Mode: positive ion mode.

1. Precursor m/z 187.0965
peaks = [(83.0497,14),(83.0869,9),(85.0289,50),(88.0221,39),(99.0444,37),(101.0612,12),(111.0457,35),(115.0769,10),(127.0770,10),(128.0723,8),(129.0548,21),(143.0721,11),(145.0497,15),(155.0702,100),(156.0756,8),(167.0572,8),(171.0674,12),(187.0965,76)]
C9H15O4+; most likely C9H14O4 as [M+H]+. No structure assigned. (p = 0.72). tR 5 s.
Chance of each structure for C9H14O4 [M+H]+: 4-(1-methoxyethoxy)-2,5-dimethylfuran-3-one, COC(C)OC1=C(C)OC(C)C1=O, p=0.16 | none of these, p=0.84
Fragment ions: m/z 187.0965 C9H15O4+ precursor | m/z 145.0497 C6H9O4+ loss of C3H6 | m/z 129.0548 C6H9O3+ loss of C3H6O | m/z 99.0444 C5H7O2+ loss of C4H8O2 | m/z 85.0289 C4H5O2+ | m/z 83.0497 C5H7O+

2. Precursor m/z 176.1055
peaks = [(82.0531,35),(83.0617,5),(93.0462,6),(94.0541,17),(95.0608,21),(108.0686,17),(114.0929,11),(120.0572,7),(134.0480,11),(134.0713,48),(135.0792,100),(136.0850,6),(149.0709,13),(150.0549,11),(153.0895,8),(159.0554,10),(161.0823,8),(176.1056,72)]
By mass alone: 83.0617 C4H7N2+. No confident formula. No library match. tR 5 s.

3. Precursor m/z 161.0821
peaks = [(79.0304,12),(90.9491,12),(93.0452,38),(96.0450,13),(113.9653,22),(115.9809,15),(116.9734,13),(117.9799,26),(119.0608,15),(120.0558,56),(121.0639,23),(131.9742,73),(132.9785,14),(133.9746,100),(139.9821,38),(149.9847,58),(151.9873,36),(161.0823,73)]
Composition C8H9N4+; not identified further. This scan alone may not settle the call. Much of the strong signal is not assigned to this ion. tR 3 s.

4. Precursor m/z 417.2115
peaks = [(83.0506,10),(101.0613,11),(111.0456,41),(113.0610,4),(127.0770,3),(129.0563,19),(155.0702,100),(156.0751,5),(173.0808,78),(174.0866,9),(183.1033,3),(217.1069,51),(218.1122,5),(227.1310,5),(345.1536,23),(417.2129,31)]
C20H33O9+; most likely C20H32O9 as [M+H]+. No structure assigned. (p = 0.73). tR 4 s.
Chance of each structure for C20H32O9 [M+H]+: O=C1CCCCC(=O)OCCOCCOC(=O)CCCCC(=O)OCCCCO1 (in silico), p=0.12 | CC1CCOC(=O)CCCCC(=O)OCCOCCOC(=O)CCCCC(=O)O1 (in silico), p=0.03 | none of these, p=0.85
Fragment ions: m/z 417.2129 C20H33O9+ precursor | m/z 345.1536 C16H25O8+ loss of C4H8O | m/z 217.1069 C10H17O5+ | m/z 173.0808 C8H13O4+

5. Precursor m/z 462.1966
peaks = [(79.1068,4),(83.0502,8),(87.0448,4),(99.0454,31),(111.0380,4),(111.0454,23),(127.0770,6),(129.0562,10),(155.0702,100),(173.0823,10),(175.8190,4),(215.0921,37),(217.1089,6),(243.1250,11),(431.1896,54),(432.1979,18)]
Tentative formulas, best first: C20H32NO11+, score 0.56; C18H33NNaO11+, score 0.12. The first would be C20H28O11 as [M+NH4]+. Assuming C20H32NO11+: fragment formulas: 243.1250 C12H19O5+, 217.1089 C10H17O5+, 215.0921 C10H15O5+, 173.0823 C8H13O4+, 111.0454 C6H7O2+, 99.0454 C5H7O2+, 87.0448 C4H7O2+, 83.0502 C5H7O+. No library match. tR 4 s.

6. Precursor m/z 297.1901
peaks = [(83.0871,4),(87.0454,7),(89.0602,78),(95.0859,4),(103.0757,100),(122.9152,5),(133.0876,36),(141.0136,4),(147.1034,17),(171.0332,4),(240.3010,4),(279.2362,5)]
Tentatively hexaethylene glycol monomethyl ether, COCCOCCOCCOCCOCCOCCO or a related isomer (C13H28O7, [M+H]+). (p = 0.52). tR 4 s.
Chance of each structure for C13H28O7 [M+H]+: hexaethylene glycol monomethyl ether, COCCOCCOCCOCCOCCOCCO, p=0.44 | none of these, p=0.56
Fragment ions: m/z 103.0757 C5H11O2+ | m/z 89.0602 C4H9O2+ | m/z 87.0454 C4H7O2+

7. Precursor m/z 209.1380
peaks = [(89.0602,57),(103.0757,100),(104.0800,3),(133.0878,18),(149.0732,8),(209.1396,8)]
Likely COCCOCCOCCOCCO (C9H20O5, [M+H]+). (p = 0.71). tR 5 s.
Chance of each structure for C9H20O5 [M+H]+: COCCOCCOCCOCCO, p=0.71 | none of these, p=0.29
Fragment ions: m/z 209.1396 C9H21O5+ precursor | m/z 103.0757 C5H11O2+ | m/z 89.0602 C4H9O2+

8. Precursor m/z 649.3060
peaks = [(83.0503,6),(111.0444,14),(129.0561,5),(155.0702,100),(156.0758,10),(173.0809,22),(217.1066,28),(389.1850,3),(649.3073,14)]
Tentative composition C30H49O15+. (p = 0.66). tR 4 s.
Chance of each structure for C30H48O15 [M+H]+: O=C1CCCCC(=O)OCCOCCOC(=O)CCCCC(=O)OCCOCCOC(=O)CCCCC(=O)OCCOCCO1 (in silico), p=0.22 | none of these, p=0.78
Fragment ions: m/z 649.3073 C30H49O15+ precursor | m/z 217.1066 C10H17O5+ | m/z 173.0809 C8H13O4+ | m/z 111.0444 C6H7O2+ | m/z 83.0503 C5H7O+

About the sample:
Organism: Homo sapiens
MS platform: Q Exactive
Preparation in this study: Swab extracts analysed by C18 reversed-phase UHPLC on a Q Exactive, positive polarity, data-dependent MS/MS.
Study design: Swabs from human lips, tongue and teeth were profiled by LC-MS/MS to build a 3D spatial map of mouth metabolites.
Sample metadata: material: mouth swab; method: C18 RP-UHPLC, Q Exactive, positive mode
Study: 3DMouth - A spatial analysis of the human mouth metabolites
Keywords: Human, Swab, Mouth, Teeth
